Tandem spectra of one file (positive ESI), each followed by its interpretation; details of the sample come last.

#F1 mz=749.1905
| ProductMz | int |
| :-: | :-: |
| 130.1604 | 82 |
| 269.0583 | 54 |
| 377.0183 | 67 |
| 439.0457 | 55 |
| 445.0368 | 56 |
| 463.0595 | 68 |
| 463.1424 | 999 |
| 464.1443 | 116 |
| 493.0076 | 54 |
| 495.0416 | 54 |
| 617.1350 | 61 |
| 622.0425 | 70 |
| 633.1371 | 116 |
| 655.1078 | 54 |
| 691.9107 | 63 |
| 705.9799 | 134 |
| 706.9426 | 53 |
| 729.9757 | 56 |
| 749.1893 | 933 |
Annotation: Ion formula probably C32H38NaO19+. Estimated probability 0.80. RT 58 s.
Possible structures for C32H38O19 [M+Na]+ (probability): 0.08 k-Xyl-rha-glu, CC1OC(OC2C(O)C(CO)OC(Oc3c(-c4ccc(O)cc4)oc4cc(O)cc(O)c4c3=O)C2OC2OCC(O)C(O)C2O)C(O)C(O)C1O | 0.04 Camelliaside B, CC1OC(OCC2OC(Oc3c(-c4ccc(O)cc4)oc4cc(O)cc(O)c4c3=O)C(OC3OCC(O)C(O)C3O)C(O)C2O)C(O)C(O)C1O | 0.03 Kaempferol 3-xylosyl-(1->3)-rhamnosyl-(1->6)-galactoside, CC1OC(OCC2OC(Oc3c(-c4ccc(O)cc4)oc4cc(O)cc(O)c4c3=O)C(O)C(O)C2O)C(O)C(OC2OCC(O)C(O)C2O)C1O | 0.85 other
Fragment ions: 439.0457 C16H16NaO13+ | 445.0368 C18H14NaO12+ | 463.0595 C13H19O18+ | 655.1078 C25H28NaO19+ loss of C7H10 | 749.1893 C32H38NaO19+ precursor

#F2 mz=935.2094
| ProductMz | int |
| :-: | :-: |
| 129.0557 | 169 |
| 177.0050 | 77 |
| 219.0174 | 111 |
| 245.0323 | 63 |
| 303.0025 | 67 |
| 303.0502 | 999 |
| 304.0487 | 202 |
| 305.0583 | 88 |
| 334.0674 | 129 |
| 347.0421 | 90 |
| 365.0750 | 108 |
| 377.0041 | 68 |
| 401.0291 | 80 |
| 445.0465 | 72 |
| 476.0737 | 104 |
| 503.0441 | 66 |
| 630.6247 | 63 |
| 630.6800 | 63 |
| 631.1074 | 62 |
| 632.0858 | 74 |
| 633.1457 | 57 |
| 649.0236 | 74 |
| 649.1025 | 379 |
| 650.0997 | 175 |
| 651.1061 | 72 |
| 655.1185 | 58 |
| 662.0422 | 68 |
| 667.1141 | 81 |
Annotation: Ion formula probably C41H43O25+. Estimated probability 0.58. RT 61 s.
Fragment ions: 129.0557 C6H9O3+ | 303.0502 C15H11O7+ | 334.0674 C16H14O8+• | 347.0421 C16H11O9+ | 377.0041 C5H13O19+ | 445.0465 C13H17O17+ | 476.0737 C25H16O10+• | 503.0441 C22H15O14+ | 631.1074 C32H23O14+ | 633.1457 C29H29O16+ | 649.1025 C28H25O18+ | 650.0997 C24H26O21+• | 667.1141 C28H27O19+

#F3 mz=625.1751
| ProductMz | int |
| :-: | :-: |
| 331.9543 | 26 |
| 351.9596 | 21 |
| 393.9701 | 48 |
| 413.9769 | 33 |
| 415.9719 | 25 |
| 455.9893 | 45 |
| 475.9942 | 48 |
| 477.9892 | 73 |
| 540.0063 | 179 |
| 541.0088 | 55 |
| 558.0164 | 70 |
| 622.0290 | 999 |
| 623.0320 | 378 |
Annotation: The ion is C28H33O16+. Some main peaks are unassigned, so the spectrum may be mixed. RT 90 s.

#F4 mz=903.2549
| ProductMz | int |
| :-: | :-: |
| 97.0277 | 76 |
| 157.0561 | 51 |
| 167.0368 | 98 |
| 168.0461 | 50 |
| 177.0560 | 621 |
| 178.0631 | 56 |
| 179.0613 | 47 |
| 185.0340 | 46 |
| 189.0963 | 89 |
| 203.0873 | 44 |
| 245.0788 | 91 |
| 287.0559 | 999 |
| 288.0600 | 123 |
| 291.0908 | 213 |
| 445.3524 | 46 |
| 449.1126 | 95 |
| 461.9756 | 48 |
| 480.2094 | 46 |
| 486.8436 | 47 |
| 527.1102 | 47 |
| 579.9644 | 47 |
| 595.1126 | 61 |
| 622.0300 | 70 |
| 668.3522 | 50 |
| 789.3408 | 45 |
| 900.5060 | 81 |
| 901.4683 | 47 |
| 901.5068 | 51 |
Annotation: Likely formula C42H46O22 ([M+H]+, ion C42H47O22+). Likely class: Flavonoids. A better scan would help confirm this. Estimated probability 0.89. RT 138 s.
Possible structures for C42H46O22 [M+H]+ (probability): 0.17 COc1cc(C=CC(=O)OCC2(O)COC(OC3C(Oc4c(-c5ccc(O)cc5)oc5cc(O)cc(O)c5c4=O)OC(COC4OC(C)C(O)C(O)C4O)C(O)C3O)C2O)ccc1O (in silico) | 0.83 other
Fragment ions: 97.0277 C5H5O2+ | 287.0559 C15H11O6+ | 291.0908 C8H19O11+ | 449.1126 C14H25O16+ | 527.1102 C15H27O20+

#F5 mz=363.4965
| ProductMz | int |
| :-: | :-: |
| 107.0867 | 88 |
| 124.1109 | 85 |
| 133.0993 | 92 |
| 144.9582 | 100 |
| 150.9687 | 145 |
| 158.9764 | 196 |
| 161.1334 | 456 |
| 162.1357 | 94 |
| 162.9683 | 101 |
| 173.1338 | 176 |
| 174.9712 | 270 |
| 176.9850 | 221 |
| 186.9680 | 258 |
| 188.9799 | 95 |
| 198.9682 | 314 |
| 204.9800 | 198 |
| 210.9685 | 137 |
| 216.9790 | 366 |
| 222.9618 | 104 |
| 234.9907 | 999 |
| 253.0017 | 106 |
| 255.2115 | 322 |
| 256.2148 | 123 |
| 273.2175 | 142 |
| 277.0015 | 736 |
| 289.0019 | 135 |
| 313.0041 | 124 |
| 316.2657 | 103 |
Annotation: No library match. No confident formula. By mass alone: 161.1334 C12H17+, 107.0867 C8H11+. RT 168 s.

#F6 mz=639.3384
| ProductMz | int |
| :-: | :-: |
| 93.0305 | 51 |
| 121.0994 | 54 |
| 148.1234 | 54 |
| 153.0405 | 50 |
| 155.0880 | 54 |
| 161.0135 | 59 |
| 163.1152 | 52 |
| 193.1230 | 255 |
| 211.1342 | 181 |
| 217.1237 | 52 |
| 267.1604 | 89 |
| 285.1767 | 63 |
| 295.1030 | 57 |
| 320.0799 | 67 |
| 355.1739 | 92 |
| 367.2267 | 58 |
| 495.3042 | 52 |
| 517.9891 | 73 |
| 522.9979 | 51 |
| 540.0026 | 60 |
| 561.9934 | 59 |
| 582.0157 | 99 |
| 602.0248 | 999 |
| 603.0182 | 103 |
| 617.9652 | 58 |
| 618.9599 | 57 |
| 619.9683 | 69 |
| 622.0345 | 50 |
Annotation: Ion formula probably C34H47N4O8+. A better scan would help confirm this. Some main peaks are unassigned, so the spectrum may be mixed. RT 220 s.

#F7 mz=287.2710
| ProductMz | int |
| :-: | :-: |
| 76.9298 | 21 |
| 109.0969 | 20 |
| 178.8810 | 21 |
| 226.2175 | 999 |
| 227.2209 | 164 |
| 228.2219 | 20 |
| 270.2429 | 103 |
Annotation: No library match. Ranked ion formulas (unconfirmed): C16H35N2O2+, score 0.66. Top candidate: [M+H]+ of C16H34N2O2. If C16H35N2O2+: fragments: 270.2429 C16H32NO2+, 226.2175 C14H28NO+. Losses from the precursor: NH3 to 270.2429. RT 269 s.

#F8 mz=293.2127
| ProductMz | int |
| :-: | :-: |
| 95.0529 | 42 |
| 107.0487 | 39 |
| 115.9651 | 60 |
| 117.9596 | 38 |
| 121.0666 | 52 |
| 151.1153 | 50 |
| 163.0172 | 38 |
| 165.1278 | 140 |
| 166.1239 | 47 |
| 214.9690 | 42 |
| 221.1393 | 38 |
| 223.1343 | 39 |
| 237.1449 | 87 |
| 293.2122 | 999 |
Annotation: Ion formula probably C18H29O3+. This spectrum alone may not be enough to confirm it. RT 391 s.

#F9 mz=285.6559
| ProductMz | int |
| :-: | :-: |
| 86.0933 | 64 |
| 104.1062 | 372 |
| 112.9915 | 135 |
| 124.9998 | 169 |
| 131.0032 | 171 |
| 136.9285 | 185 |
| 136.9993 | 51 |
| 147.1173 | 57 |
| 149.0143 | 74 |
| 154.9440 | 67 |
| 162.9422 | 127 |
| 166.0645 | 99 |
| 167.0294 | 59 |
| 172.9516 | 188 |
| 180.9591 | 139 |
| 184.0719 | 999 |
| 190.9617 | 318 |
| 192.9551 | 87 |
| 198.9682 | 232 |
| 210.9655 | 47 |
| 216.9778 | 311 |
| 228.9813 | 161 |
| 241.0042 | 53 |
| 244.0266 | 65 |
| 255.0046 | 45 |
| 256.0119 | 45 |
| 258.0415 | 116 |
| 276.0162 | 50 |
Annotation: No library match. No confident formula. RT 424 s.

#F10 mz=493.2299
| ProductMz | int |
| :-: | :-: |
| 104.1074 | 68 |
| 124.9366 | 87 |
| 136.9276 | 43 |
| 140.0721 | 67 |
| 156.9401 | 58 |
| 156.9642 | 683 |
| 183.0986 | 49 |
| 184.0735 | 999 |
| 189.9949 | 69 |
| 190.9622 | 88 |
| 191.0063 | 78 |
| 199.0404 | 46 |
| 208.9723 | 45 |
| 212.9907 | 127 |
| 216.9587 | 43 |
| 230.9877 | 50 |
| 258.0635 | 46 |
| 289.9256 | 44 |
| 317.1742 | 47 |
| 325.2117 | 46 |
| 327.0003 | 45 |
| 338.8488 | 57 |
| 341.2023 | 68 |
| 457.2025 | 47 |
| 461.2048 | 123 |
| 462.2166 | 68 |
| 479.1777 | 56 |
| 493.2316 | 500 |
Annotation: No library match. No confident formula. Losses from the precursor: CH4O to 461.2048. By mass alone: 104.1074 C5H14NO+. RT 443 s.

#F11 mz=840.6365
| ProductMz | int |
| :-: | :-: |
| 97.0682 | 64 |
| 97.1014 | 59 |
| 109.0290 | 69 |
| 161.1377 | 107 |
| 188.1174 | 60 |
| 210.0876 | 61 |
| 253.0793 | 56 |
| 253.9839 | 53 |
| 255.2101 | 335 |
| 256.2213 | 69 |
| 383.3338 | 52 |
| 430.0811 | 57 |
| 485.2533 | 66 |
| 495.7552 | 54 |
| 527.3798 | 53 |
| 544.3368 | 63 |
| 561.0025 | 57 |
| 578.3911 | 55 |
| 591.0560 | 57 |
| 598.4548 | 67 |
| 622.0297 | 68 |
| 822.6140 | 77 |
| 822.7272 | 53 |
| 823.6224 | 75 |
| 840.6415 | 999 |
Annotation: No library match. No confident formula. By mass alone: 109.0290 C6H5O2+, 97.1014 C7H13+. RT 446 s.

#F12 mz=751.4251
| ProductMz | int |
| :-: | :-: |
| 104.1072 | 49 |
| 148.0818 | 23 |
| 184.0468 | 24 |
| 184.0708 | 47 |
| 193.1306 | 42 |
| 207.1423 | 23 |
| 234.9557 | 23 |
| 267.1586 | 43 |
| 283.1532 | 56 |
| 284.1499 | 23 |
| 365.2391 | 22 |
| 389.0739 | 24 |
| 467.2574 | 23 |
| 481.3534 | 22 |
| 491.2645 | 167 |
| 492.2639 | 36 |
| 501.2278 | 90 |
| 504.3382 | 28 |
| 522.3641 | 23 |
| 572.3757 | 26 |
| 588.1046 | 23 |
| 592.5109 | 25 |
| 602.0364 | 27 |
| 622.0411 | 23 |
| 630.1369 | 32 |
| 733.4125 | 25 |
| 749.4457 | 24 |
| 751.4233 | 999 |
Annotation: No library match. No confident formula. Losses from the precursor: H2O to 733.4125. By mass alone: 104.1072 C5H14NO+. Often a marker: 104.1072 (choline); isomers are possible. RT 449 s.

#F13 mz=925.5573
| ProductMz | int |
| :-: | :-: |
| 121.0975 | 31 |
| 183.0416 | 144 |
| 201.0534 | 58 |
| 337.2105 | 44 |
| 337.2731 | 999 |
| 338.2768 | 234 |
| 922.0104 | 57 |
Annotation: [2M+H]+ of C23H43O7P; a weak lead is CCCCCC=CCC=CCCCCCCCC(=O)OCC(O)COP(=O)(O)OCC or something close to it. This ion alone may not settle the call. Estimated probability 0.52. RT 474 s.
Fragment ions: 183.0416 C5H12O5P+ | 337.2731 C21H37O3+

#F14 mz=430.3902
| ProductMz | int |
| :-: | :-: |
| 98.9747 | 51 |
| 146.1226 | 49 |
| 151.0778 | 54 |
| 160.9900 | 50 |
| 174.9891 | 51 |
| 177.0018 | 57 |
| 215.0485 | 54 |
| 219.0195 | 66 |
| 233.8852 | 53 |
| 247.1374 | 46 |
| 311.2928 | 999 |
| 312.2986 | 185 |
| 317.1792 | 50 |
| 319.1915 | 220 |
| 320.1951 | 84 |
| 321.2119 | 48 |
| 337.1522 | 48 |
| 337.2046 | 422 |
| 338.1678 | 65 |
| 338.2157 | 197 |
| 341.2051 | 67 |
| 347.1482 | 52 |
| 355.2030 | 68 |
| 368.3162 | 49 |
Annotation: Ion formula probably C25H52NO4+. Some main peaks are unassigned, so the spectrum may be mixed. RT 582 s.

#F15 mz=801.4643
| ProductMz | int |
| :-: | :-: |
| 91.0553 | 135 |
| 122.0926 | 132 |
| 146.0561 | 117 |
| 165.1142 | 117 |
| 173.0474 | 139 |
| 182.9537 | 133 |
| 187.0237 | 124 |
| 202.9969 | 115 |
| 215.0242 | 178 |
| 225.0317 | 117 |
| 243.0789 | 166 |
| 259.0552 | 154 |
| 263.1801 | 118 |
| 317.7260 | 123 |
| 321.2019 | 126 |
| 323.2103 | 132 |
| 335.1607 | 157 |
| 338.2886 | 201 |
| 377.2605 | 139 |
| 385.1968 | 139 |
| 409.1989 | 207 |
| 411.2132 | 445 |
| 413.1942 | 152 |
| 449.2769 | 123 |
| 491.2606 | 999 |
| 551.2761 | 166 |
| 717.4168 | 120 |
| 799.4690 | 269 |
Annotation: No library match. No confident formula. By mass alone: 91.0553 C7H7+. RT 584 s.

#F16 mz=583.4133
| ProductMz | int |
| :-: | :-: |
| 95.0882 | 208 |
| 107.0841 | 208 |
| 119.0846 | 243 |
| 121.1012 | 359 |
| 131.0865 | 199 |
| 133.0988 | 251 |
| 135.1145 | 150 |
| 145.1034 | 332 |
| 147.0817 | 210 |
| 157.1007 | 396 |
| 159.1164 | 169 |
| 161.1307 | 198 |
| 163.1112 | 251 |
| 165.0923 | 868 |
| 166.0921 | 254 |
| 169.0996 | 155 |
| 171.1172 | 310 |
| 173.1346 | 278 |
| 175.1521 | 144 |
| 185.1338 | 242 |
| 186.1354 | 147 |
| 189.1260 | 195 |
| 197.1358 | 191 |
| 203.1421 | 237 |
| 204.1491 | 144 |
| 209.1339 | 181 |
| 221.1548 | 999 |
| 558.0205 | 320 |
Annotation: Ion formula probably C40H55O3+. This spectrum alone may not be enough to confirm it. Estimated probability 0.67. RT 743 s.
Fragment ions: 119.0846 C9H11+ | 121.1012 C9H13+ | 131.0865 C10H11+ | 157.1007 C12H13+ | 159.1164 C12H15+ | 163.1112 C11H15O+ | 165.0923 C10H13O2+ | 171.1172 C13H15+ | 185.1338 C14H17+ | 203.1421 C14H19O+ | 209.1339 C16H17+ | 221.1548 C14H21O2+

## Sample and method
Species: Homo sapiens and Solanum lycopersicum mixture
Acquired on: maXis
Study design: Benchmark dataset of defined mixtures of four extracts (NIST human serum, two human fecal samples, tomato seedling) at different ratios, run in triplicate. Three chromatographic conditions were run on a qTOF to test ordination methods.
Sample: serum percent: 25; material: mixture of human serum (NIST SRM 1950), human fecal extracts and tomato seedling extract; extract: 70/30 methanol/water, SPE Oasis HLB
Data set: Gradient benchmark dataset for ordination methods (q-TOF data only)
